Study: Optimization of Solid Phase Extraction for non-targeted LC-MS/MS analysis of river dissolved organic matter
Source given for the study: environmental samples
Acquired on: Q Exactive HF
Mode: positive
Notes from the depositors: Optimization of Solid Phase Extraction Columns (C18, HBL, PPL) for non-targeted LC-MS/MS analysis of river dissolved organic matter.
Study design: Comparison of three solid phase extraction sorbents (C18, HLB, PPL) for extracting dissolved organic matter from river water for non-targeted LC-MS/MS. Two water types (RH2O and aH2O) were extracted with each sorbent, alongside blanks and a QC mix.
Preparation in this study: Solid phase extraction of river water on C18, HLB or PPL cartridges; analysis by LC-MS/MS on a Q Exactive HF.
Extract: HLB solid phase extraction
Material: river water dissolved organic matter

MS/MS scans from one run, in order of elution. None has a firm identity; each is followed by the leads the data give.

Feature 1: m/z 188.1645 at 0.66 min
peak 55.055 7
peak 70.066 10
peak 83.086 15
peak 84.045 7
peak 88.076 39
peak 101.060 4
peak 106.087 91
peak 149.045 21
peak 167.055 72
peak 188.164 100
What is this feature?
Tentatively Cyclohexyldiethanolamine, OCCN(CCO)C1CCCCC1 (C10H21NO2, [M+H]+). Class: Organonitrogen compounds.
Chance of each structure for C10H21NO2 [M+H]+: Cyclohexyldiethanolamine, OCCN(CCO)C1CCCCC1, p=0.58; not listed, p=0.42
Peak assignments: 188.164 C10H22NO2+ precursor; 106.087 C4H12NO2+; 101.060 C5H9O2+; 88.076 C4H10NO+; 84.045 C4H6NO+; 83.086 C6H11+; 70.066 C4H8N+; 55.055 C4H7+

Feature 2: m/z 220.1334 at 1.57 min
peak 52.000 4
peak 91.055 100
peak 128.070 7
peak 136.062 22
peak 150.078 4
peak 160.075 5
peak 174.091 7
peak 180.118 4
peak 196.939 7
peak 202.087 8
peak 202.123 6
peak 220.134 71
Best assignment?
Tentative composition C13H18NO2+. The call may need more than this one scan.
Peak assignments: 220.134 C13H18NO2+ precursor; 202.123 C13H16NO+; 174.091 C11H12NO+; 160.075 C10H10NO+; 128.070 C6H10NO2+; 91.055 C7H7+

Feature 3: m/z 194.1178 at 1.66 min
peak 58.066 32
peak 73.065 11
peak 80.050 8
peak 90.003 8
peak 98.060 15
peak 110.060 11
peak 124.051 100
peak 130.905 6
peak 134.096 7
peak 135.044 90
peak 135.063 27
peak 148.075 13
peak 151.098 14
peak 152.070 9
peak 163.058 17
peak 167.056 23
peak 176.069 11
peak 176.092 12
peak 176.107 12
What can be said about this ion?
Likely formula C11H15NO2 ([M+H]+, ion C11H16NO2+).

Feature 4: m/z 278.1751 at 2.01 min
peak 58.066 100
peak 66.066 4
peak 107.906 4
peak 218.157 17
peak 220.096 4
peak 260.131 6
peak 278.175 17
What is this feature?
Tentative composition C16H24NO3+.
Chance of each structure for C16H23NO3 [M+H]+: COc1cccc(C2(O)CC(=O)CCC2CN(C)C)c1, p=0.20; COc1cccc(C2(O)CCC(=O)CC2CN(C)C)c1, p=0.04; CN(C)CCC(=O)c1ccc2c(c1)OCCCCCO2, p=0.03; not listed, p=0.73
Peak assignments: 278.175 C16H24NO3+ precursor; 58.066 C3H8N+

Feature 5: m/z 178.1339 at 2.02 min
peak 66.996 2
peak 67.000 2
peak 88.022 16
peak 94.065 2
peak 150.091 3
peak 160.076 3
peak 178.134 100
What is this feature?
Fragments with one fitting formula: 94.065 C6H8N+.

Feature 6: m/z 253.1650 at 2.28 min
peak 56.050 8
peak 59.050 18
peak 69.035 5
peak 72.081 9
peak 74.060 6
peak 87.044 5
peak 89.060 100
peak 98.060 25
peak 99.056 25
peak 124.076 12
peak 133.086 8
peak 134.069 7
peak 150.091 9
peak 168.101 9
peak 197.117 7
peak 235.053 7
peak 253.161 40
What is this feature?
Likely formula C11H24O6 ([M+H]+, ion C11H25O6+). Class: Organooxygen compounds.
Chance of each structure for C11H24O6 [M+H]+: 2,5,8,11,14-Pentaoxahexadecan-16-ol, COCCOCCOCCOCCOCCO, p=0.06; OCCCOCCOCCOCCOCCO (in silico), p=0.04; not listed, p=0.90
Peak assignments: 133.086 C6H13O3+; 89.060 C4H9O2+; 87.044 C4H7O2+; 59.050 C3H7O+

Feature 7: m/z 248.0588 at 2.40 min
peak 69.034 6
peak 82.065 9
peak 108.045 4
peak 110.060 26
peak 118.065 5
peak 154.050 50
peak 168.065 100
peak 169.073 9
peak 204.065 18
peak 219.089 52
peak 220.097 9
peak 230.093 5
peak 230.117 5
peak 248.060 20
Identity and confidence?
Likely formula C9H13NO5S ([M+H]+, ion C9H14NO5S+).
Peak assignments: 248.060 C9H14NO5S+ precursor; 168.065 C8H10NO3+; 154.050 C7H8NO3+; 118.065 C8H8N+; 110.060 C6H8NO+; 108.045 C6H6NO+; 82.065 C5H8N+; 69.034 C4H5O+

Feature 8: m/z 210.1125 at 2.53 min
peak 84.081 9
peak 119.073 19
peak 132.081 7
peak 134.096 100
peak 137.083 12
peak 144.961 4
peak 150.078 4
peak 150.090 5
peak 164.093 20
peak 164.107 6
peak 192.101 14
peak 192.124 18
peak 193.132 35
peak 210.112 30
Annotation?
Tentative composition C11H16NO3+. The call may need more than this one scan.
Peak assignments: 210.112 C11H16NO3+ precursor; 192.101 C11H14NO2+; 164.107 C10H14NO+; 134.096 C9H12N+; 132.081 C9H10N+; 119.073 C8H9N+•; 84.081 C5H10N+

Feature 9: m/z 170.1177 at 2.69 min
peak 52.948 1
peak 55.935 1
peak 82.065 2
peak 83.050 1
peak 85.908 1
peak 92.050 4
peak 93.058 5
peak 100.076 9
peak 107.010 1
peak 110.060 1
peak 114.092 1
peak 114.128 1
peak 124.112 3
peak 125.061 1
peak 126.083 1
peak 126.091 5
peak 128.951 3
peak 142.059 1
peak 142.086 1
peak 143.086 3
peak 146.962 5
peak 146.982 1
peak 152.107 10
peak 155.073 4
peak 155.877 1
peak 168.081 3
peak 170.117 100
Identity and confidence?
Likely formula C9H15NO2 ([M+H]+, ion C9H16NO2+).
Peak assignments: 170.117 C9H16NO2+ precursor; 152.107 C9H14NO+; 142.086 C7H12NO2+; 126.091 C7H12NO+; 125.061 C7H9O2+; 124.112 C8H14N+; 114.128 C7H16N+; 114.092 C6H12NO+; 110.060 C6H8NO+; 100.076 C5H10NO+; 93.058 C6H7N+•; 92.050 C6H6N+; 83.050 C5H7O+; 82.065 C5H8N+

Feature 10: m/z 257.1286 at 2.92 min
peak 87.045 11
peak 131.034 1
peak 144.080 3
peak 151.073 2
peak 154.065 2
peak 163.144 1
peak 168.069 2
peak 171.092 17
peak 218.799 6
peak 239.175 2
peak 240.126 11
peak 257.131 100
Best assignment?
Fragments with one fitting formula: 171.092 C11H11N2+, 163.144 C7H19N2O2+.

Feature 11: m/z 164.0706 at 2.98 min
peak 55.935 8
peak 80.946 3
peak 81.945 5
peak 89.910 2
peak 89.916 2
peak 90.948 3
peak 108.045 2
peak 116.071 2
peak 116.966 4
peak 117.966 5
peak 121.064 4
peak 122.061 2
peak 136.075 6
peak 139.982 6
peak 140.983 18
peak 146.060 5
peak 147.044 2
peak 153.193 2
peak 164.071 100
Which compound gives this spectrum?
Tentative composition C9H10NO2+.

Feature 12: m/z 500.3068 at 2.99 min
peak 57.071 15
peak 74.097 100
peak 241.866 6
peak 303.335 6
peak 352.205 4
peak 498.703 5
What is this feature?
Tentative formulas, best first: C22H46NO11+ (score 0.27, explains 44%). Fragments with one fitting formula: 74.097 C4H12N+.

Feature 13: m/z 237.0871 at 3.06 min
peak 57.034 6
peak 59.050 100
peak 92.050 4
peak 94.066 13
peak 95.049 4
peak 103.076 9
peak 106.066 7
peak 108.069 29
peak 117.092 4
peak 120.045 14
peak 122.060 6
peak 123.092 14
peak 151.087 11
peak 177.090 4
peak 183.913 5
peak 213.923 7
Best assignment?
Likely formula C11H12N2O4 ([M+H]+, ion C11H13N2O4+).
Peak assignments: 151.087 C8H11N2O+; 123.092 C7H11N2+; 122.060 C7H8NO+; 120.045 C7H6NO+; 108.069 C6H8N2+•; 106.066 C7H8N+; 95.049 C6H7O+; 94.066 C6H8N+; 92.050 C6H6N+; 59.050 C3H7O+; 57.034 C3H5O+

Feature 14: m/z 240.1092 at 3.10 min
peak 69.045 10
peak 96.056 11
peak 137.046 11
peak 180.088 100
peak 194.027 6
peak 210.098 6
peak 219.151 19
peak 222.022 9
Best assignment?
Likely formula C9H13N5O3 ([M+H]+, ion C9H14N5O3+).
Chance of each structure for C9H13N5O3 [M+H]+: 1-hydroxy-2-Oxopropyl tetrahydropterin, CC(=O)C(O)C1CNc2nc(N)[nH]c(=O)c2N1, p=0.12; CC(O)C(O)C1CNC2=NC(N)=NC(=O)C2=N1, p=0.05; not listed, p=0.83
Peak assignments: 210.098 C8H12N5O2+; 180.088 C7H10N5O+; 137.046 C5H5N4O+; 96.056 C4H6N3+; 69.045 C3H5N2+

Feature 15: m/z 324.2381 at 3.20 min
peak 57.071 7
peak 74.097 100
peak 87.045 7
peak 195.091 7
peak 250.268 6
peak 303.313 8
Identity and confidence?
Tentative composition C15H34NO6+.
Peak assignments: 87.045 C4H7O2+; 57.071 C4H9+

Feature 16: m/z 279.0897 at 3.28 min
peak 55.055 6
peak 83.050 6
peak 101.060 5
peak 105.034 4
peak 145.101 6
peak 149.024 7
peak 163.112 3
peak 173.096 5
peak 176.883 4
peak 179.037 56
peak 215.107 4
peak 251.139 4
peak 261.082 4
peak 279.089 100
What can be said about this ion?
Likely formula C14H15ClN2O2 ([M+H]+, ion C14H16ClN2O2+).
Peak assignments: 279.089 C14H16ClN2O2+ precursor; 215.107 C14H15O2+; 179.037 C9H8ClN2+; 173.096 C12H13O+; 163.112 C11H15O+; 145.101 C11H13+; 105.034 C7H5O+; 101.060 C5H9O2+; 83.050 C5H7O+; 55.055 C4H7+

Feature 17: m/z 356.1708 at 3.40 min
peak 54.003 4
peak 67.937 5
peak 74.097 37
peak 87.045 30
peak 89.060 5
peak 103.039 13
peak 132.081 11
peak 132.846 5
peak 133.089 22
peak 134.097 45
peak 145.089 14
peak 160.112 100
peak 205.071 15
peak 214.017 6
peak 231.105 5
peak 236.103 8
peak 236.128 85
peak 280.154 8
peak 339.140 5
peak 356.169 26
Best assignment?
Likely formula C17H25NO7 ([M+H]+, ion C17H26NO7+). Class: Benzene and substituted derivatives.
Peak assignments: 356.169 C17H26NO7+ precursor; 236.128 C13H18NO3+; 205.071 C8H13O6+; 160.112 C11H14N+; 145.089 C10H11N+•; 134.097 C9H12N+; 133.089 C9H11N+•; 132.081 C9H10N+; 103.039 C4H7O3+; 89.060 C4H9O2+; 87.045 C4H7O2+; 74.097 C4H12N+

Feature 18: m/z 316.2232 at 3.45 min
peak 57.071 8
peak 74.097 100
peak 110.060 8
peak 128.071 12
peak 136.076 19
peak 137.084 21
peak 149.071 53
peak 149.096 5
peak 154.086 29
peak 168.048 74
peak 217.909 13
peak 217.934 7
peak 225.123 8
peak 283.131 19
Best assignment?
Fragments with one fitting formula: 154.086 C8H12NO2+, 149.096 C10H13O+, 128.071 C6H10NO2+, 110.060 C6H8NO+.

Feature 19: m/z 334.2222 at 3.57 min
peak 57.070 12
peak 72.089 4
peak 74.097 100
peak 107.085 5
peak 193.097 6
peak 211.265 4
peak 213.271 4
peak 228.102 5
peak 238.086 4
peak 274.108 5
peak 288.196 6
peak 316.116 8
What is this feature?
Tentative formulas, best first: C16H32NO6+ (score 0.20, explains 32%). Fragments with one fitting formula: 107.085 C8H11+, 74.097 C4H12N+.
